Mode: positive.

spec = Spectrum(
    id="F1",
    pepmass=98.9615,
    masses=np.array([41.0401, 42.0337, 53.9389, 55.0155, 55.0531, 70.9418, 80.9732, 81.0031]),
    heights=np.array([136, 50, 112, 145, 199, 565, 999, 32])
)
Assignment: Likely inorganic or metal-containing ion.

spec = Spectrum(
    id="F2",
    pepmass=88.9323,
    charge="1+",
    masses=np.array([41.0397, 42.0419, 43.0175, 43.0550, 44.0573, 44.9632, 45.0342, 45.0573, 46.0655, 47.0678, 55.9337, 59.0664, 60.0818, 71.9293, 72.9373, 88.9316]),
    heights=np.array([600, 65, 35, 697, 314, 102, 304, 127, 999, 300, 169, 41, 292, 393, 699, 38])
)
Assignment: Reads as iron adduct ion (FeHO2+).

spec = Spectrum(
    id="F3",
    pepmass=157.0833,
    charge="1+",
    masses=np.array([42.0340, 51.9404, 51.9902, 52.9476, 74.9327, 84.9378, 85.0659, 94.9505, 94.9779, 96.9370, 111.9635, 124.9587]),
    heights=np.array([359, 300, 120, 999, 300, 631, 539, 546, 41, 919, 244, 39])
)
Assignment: Likely inorganic or metal-containing ion. This scan alone may not settle the call.

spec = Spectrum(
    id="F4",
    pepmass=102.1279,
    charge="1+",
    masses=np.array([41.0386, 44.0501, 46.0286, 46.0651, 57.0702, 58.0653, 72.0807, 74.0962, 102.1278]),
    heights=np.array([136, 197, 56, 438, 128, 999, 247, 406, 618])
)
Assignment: Likely Triethylamine, CCN(CC)CC (C6H15N, [M+H]+).
Peaks:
- 41.0386: C3H5+ loss of C3H11N
- 44.0501: C2H6N+ loss of C4H10
- 46.0651: C2H8N+ loss of C4H8
- 57.0702: C4H9+ loss of C2H7N
- 58.0653: C3H8N+ loss of C3H8
- 72.0807: C4H10N+ loss of C2H6
- 74.0962: C4H12N+ loss of C2H4
- 102.1278: precursor
Candidates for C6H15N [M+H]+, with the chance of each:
- Triethylamine, CCN(CC)CC: 80%
- not listed: 20%

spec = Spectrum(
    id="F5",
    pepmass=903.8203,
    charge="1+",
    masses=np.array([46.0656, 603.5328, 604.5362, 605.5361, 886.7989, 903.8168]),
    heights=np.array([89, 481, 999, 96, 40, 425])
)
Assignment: The ion is C57H108NO6+. What was isolated is the M+1 isotope of that ion.

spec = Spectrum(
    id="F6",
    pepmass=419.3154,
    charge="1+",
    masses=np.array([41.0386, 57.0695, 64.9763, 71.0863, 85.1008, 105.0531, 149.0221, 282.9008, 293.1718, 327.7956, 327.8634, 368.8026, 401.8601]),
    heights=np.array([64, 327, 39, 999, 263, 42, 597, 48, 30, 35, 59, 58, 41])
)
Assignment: Best ion formula, uncertain: C26H43O4+. This spectrum alone may not be enough to confirm it.
Peaks:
- 41.0386: C3H5+
- 57.0695: C4H9+
- 71.0863: C5H11+
- 85.1008: C6H13+
- 149.0221: C8H5O3+

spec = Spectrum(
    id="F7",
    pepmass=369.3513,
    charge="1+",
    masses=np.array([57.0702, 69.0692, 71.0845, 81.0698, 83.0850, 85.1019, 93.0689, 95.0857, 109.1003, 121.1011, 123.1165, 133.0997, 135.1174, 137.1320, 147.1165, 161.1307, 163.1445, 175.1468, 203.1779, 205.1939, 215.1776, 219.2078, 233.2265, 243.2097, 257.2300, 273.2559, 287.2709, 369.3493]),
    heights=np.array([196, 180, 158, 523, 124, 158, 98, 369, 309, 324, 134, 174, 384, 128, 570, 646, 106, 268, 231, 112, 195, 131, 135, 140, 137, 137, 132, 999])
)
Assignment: The ion is C27H45+.
Peaks:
- 57.0702: C4H9+
- 69.0692: C5H9+
- 71.0845: C5H11+
- 81.0698: C6H9+
- 83.0850: C6H11+
- 85.1019: C6H13+
- 93.0689: C7H9+
- 95.0857: C7H11+
- 109.1003: C8H13+
- 121.1011: C9H13+
- 123.1165: C9H15+
- 135.1174: C10H15+
- 137.1320: C10H17+
- 147.1165: C11H15+
- 175.1468: C13H19+
- 205.1939: C15H25+
- 233.2265: C17H29+
- 243.2097: C18H27+
- 273.2559: C20H33+ loss of C7H12
- 369.3493: precursor

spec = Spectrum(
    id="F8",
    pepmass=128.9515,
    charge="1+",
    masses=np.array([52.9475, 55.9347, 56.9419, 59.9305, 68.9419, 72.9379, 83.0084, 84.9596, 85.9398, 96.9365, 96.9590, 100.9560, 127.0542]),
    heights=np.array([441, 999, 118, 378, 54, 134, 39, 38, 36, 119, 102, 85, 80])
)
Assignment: Likely inorganic or metal-containing ion.

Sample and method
Species: Homo sapiens
Mass spectrometer: 6545 Q-TOF LC/MS
Title: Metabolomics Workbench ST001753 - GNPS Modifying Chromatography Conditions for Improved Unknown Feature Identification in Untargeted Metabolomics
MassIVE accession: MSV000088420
